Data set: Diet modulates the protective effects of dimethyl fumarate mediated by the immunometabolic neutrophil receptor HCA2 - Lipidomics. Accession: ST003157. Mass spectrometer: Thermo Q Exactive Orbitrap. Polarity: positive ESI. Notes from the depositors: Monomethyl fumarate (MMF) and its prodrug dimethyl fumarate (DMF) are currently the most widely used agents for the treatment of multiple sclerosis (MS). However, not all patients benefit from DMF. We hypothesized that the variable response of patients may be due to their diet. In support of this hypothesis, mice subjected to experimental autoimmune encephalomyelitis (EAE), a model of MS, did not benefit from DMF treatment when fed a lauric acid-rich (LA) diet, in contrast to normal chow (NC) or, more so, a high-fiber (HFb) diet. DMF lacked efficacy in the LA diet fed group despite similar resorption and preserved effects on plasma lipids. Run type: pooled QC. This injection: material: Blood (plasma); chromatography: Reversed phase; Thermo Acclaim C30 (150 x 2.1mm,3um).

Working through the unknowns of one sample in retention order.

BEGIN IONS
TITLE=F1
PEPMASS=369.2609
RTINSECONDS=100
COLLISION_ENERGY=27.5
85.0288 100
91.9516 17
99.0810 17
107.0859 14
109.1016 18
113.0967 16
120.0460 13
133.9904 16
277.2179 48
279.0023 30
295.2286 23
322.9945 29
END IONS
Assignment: Small ions: 109.1016 C8H13+, 107.0859 C8H11+, 85.0288 C4H5O2+. Ranked ion formulas (unconfirmed): C21H37O5+, score 0.09. The spectrum may be mixed.

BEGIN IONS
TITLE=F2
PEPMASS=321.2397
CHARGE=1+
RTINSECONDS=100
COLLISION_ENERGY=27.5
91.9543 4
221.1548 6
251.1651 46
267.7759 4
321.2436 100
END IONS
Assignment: Ion formula probably C20H33O3+. Confidence 0.80.
Peak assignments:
321.2436 = precursor
251.1651 = C15H23O3+ (C5H10 lost)
221.1548 = C14H21O2+

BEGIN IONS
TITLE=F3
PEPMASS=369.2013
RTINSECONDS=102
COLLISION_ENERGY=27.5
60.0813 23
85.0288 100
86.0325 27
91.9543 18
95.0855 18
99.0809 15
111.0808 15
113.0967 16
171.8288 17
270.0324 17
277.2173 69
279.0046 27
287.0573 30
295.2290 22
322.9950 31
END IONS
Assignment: Small ions: 95.0855 C7H11+, 85.0288 C4H5O2+, 60.0813 C3H10N+. Often a marker: 85.0288 (the acylcarnitine marker); isomers are possible.

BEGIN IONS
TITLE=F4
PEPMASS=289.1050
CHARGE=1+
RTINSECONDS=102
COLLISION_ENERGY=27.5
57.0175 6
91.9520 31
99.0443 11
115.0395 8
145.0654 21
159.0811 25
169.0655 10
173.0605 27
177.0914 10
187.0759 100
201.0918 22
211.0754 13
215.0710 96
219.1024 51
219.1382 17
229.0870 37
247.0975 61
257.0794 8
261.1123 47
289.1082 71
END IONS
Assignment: Ion formula probably C16H17O5+. Confidence 0.78.
Peak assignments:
289.1082 = precursor
261.1123 = C15H17O4+ (CO lost)
247.0975 = C14H15O4+ (C2H2O lost)
229.0870 = C14H13O3+ (C2H4O2 lost)
219.1024 = C13H15O3+ (C3H2O2 lost)
215.0710 = C13H11O3+ (C3H6O2 lost)
211.0754 = C14H11O2+ (C2H6O3 lost)
201.0918 = C13H13O2+ (C3H4O3 lost)
187.0759 = C12H11O2+
177.0914 = C11H13O2+
173.0605 = C11H9O2+
169.0655 = C12H9O+
159.0811 = C11H11O+
145.0654 = C10H9O+
115.0395 = C5H7O3+
99.0443 = C5H7O2+

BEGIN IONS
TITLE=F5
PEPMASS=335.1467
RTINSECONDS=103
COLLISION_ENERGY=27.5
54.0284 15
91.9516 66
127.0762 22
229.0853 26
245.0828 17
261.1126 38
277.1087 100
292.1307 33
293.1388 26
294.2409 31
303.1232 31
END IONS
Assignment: Precursor loses CH4O to 303.1232, C2H2O to 293.1388. Small ions: 127.0762 C7H11O2+.

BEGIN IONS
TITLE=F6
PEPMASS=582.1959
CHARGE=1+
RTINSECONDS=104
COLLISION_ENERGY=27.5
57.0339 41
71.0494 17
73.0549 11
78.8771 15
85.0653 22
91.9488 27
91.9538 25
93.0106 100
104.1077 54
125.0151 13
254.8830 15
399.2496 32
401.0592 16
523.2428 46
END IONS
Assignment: Small ions: 104.1077 C5H14NO+, 57.0339 C3H5O+. Often a marker: 104.1077 (choline); isomers are possible.

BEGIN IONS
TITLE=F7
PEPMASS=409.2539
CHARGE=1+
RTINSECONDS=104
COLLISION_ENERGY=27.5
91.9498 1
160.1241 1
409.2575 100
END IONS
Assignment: Ion formula probably C21H38NaO6+. This ion alone may not settle the call.

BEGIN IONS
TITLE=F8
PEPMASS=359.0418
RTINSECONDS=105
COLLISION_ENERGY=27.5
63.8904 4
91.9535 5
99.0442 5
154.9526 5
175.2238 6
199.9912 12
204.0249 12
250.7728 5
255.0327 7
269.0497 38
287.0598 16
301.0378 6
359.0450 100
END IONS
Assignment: Ranked ion formulas (unconfirmed): C12H18NaO7P2+, score 0.16.

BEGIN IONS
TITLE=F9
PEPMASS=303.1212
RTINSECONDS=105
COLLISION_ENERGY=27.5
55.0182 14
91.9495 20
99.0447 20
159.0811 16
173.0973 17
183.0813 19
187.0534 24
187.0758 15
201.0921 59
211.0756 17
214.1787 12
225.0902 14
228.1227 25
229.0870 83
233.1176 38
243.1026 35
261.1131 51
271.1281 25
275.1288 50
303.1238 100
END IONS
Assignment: Precursor loses CO to 275.1288, C2H2O to 261.1131. Small ions: 55.0182 C3H3O+.

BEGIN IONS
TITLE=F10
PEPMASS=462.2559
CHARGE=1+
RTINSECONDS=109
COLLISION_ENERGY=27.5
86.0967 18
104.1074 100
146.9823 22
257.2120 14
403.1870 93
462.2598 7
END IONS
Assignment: Probably LPC 12:0, C20H42NO7P, as [M+Na]+. Confidence 0.86.
Peak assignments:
462.2598 = precursor
403.1870 = C17H33NaO7P+ (C3H9N lost)
257.2120 = C15H29O3+
146.9823 = C2H5NaO4P+
104.1074 = C5H14NO+
86.0967 = C5H12N+

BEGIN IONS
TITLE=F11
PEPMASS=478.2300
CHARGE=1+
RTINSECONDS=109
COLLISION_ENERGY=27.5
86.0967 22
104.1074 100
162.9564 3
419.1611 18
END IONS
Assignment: Small ions: 104.1074 C5H14NO+, 86.0967 C5H12N+. Often a marker: 104.1074 (choline), 86.0967 (leucine or isoleucine immonium); isomers are possible.

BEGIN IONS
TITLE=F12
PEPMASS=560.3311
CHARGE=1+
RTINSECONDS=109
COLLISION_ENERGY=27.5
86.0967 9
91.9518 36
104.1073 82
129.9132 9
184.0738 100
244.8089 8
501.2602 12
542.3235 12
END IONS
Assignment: Precursor loses H2O to 542.3235, C3H9N to 501.2602. Small ions: 104.1073 C5H14NO+, 86.0967 C5H12N+. Often a marker: 104.1073 (choline); isomers are possible.

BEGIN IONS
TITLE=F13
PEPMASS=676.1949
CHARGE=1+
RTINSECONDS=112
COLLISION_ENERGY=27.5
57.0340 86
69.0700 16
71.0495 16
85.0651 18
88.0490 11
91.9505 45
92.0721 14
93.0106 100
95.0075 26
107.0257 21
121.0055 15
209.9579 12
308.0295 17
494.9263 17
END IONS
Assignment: Small ions: 92.0721 C3H10NO2+, 69.0700 C5H9+, 57.0340 C3H5O+.

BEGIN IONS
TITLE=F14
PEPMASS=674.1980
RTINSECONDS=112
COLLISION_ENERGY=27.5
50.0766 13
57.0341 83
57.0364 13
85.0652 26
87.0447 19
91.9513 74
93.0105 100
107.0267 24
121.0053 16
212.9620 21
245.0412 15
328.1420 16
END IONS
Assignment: Small ions: 87.0447 C4H7O2+, 57.0341 C3H5O+.

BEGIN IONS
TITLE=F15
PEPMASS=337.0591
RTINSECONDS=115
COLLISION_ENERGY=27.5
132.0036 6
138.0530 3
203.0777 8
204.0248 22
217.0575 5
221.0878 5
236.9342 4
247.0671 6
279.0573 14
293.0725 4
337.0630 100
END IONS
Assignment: Not annotated. The spectrum may be mixed.

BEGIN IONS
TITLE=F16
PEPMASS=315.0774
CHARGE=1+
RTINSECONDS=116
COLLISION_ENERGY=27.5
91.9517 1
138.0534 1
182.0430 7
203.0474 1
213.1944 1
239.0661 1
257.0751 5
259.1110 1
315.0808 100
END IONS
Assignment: [M+Na]+ of C10H16N2O8, probably EDTA, O=C(O)CN(CCN(CC(=O)O)CC(=O)O)CC(=O)O. Confidence 0.71.
Structure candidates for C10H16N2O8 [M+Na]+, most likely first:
EDTA, O=C(O)CN(CCN(CC(=O)O)CC(=O)O)CC(=O)O 0.71
something else 0.29
Peak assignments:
315.0808 = precursor
257.0751 = C8H14N2NaO6+ (C2H2O2 lost)
182.0430 = C6H9NNaO4+
138.0534 = C5H9NNaO2+
